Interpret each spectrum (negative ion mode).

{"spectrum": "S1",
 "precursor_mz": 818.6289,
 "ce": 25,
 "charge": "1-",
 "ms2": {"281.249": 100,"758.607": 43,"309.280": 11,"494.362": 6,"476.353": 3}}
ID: Neutral losses: C2H4O2 to 758.607. Tentatively the lipid PC O-36:1 (C44H88NO7P, [M+HCOO]-). Confidence 0.61. Observed at 691 s.

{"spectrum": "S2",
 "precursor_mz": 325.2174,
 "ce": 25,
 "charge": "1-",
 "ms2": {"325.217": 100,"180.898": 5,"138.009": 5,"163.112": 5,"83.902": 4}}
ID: Ion formula probably C22H29O2-. Observed at 692 s.

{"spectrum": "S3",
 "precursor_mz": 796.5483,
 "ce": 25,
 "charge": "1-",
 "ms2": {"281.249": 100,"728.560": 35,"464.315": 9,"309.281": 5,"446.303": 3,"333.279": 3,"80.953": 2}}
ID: Tentatively the lipid PE O-36:2 (C41H80NO7P, [M-H+HCOONa]-). This ion alone may not settle the call. Confidence 0.67. Observed at 693 s.

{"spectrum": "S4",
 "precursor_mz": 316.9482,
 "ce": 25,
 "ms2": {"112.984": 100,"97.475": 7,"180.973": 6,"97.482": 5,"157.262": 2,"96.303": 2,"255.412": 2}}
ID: Reads as inorganic or metal-containing ion. This scan alone may not settle the call. Confidence 0.78. Observed at 693 s.

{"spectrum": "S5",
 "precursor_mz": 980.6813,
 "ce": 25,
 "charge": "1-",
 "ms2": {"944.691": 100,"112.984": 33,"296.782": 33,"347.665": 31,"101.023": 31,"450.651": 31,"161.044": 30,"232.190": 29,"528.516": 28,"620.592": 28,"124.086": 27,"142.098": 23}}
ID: Ion formula probably C52H99ClNO13-. This ion alone may not settle the call. Some main peaks are unassigned, so the spectrum may be mixed. Observed at 693 s.

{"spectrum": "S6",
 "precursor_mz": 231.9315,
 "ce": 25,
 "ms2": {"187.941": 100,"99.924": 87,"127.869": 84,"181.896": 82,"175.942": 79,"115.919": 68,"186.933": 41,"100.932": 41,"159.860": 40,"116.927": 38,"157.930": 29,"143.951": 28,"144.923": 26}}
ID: Reads as inorganic or metal-containing ion. Confidence 0.80. Observed at 694 s.

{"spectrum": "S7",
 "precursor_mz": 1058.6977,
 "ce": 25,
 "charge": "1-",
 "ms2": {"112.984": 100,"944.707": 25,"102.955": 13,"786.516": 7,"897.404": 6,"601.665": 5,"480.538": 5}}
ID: Ion formula probably C54H101NNaO17-. This ion alone may not settle the call. Observed at 695 s.

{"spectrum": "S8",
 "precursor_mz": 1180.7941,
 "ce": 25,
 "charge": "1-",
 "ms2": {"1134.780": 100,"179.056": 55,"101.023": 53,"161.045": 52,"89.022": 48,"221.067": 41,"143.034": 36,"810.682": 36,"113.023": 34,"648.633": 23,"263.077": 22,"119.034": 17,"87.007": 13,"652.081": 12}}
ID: The ion is C61H114NO20-. Observed at 695 s.

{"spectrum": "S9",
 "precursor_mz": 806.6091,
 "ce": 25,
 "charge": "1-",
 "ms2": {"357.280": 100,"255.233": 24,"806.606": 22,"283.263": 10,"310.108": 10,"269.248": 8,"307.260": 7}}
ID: Tentatively the lipid PE O-42:5 (C47H86NO7P, [M-H]-). This scan alone may not settle the call. Confidence 0.68. Observed at 697 s.

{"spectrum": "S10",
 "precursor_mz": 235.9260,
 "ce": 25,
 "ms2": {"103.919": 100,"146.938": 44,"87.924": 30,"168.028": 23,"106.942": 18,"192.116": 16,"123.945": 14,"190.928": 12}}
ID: Reads as inorganic or metal-containing ion. Confidence 0.80. Observed at 698 s.

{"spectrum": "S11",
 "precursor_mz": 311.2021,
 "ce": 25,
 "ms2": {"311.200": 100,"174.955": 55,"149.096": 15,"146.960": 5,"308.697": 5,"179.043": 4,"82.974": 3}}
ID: Ion formula probably C21H27O2-. Observed at 698 s.

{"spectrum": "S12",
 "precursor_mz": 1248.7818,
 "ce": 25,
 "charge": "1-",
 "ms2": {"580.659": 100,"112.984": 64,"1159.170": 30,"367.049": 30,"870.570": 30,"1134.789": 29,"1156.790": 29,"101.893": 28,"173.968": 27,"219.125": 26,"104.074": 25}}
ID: Ion formula probably C62H115NNaO22-. This ion alone may not settle the call. Some main peaks are unassigned, so the spectrum may be mixed. Observed at 699 s.

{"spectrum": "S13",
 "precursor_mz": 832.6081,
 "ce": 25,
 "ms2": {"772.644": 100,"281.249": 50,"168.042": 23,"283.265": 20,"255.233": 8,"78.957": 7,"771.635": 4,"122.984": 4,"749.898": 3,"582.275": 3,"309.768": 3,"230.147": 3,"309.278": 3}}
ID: Ion formula probably C45H87NO10P-. Some main peaks are unassigned, so the spectrum may be mixed. The spectrum may be mixed. Observed at 700 s.

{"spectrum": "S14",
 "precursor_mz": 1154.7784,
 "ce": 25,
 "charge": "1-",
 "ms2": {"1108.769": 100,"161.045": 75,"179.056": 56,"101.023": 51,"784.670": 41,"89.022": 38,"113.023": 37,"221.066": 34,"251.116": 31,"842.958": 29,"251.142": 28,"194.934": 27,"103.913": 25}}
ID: The ion is C59H112NO20-. Observed at 700 s.

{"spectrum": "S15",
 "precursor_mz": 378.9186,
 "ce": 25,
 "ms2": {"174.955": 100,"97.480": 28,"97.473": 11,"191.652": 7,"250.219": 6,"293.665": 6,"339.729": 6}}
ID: Reads as inorganic or metal-containing ion. This scan alone may not settle the call. Confidence 0.78. Observed at 700 s.

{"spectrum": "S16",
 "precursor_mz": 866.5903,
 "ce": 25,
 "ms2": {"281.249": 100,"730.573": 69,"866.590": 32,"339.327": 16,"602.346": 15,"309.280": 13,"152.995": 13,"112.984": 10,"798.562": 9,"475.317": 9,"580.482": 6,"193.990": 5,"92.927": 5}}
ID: Probably PS 40:1, C46H88NO10P, as [M+Na-2H]-. This ion alone may not settle the call. Confidence 0.86. The spectrum may be mixed. Observed at 700 s.

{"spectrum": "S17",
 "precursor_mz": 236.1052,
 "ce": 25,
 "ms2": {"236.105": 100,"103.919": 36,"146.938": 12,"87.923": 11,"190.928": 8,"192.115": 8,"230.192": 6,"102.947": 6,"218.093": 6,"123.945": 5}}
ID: Reads as inorganic or metal-containing ion. Confidence 0.80. The spectrum may be mixed. Observed at 700 s.

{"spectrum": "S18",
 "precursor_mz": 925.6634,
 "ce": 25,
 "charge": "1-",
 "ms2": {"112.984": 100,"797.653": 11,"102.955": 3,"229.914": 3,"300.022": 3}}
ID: Ion formula probably C49H95N2NaO10P-. This ion alone may not settle the call. Observed at 703 s.

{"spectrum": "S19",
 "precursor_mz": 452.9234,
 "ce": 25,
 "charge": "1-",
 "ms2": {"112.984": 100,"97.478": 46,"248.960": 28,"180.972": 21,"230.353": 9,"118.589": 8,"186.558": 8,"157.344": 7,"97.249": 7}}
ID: Reads as inorganic or metal-containing ion. Confidence 0.80. Observed at 703 s.

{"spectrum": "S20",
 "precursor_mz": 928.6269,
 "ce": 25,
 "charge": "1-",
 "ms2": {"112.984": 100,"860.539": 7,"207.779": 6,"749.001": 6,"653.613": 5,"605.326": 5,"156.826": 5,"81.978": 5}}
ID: Ion formula probably C48H92NNaO12P-. This ion alone may not settle the call. Observed at 705 s.

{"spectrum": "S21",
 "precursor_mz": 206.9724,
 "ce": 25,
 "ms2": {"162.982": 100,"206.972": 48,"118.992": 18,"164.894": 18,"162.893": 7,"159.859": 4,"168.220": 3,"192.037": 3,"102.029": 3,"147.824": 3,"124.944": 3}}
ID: Reads as inorganic or metal-containing ion. Confidence 0.80. Observed at 705 s.

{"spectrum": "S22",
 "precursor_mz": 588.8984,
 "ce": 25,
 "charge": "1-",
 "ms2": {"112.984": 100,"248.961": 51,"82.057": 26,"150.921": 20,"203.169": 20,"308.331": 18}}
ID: Reads as inorganic or metal-containing ion. Confidence 0.65. Observed at 705 s.

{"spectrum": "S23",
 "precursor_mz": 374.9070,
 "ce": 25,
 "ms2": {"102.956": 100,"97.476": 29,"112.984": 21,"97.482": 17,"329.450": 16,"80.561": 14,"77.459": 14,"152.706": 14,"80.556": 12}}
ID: Probably not a sample metabolite as such: salt cluster ion, C5H5O10ClNa5-. Confidence 0.97. Observed at 706 s.

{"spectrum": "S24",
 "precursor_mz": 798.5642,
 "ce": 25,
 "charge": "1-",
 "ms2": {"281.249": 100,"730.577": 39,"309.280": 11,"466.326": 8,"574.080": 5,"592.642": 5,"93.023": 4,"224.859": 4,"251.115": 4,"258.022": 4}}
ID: Probably PE O-36:1, C41H82NO7P, as [M-H+HCOONa]-. This ion alone may not settle the call. Confidence 0.71. Observed at 708 s.

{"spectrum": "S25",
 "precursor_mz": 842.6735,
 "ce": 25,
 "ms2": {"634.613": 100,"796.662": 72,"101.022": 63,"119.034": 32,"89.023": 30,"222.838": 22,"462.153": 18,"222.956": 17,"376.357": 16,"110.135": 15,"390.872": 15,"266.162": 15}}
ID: The ion is C48H92NO10-. This scan alone may not settle the call. Observed at 708 s.

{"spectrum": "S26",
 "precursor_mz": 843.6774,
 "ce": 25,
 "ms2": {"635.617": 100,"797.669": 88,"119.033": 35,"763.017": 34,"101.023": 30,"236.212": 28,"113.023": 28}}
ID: Ion formula probably C48H92NO10-. What was isolated is the M+1 isotope of that ion. Observed at 708 s.

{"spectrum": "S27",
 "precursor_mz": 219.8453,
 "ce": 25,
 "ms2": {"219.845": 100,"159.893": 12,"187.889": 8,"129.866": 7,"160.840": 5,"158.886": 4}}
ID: Reads as inorganic or metal-containing ion. Confidence 0.80. Observed at 708 s.

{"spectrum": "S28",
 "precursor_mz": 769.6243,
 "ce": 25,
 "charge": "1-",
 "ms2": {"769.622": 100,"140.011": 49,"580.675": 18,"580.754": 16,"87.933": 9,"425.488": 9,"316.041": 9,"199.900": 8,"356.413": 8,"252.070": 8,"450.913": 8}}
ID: Ion formula probably C44H86N2O6P-. This scan alone may not settle the call. Observed at 709 s.

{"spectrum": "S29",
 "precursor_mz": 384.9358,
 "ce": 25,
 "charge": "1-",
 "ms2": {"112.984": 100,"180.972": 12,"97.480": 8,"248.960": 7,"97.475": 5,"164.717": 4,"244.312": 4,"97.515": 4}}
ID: Probably not a sample metabolite as such: salt cluster ion, C6O6F9Na2-. Confidence 0.96. Observed at 710 s.

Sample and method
Organism or sample type: Homo sapiens
Acquired on: Thermo Q Exactive Orbitrap
Sample metadata: blank or medium control
This injection: strain: RCC4; material: renal cancer cells; method: negative ion mode; medium: DMEM with 10% fetal bovine serum; extract: methanol-chloroform lipid extraction; genotype: control shRNA (shNC)
Dataset: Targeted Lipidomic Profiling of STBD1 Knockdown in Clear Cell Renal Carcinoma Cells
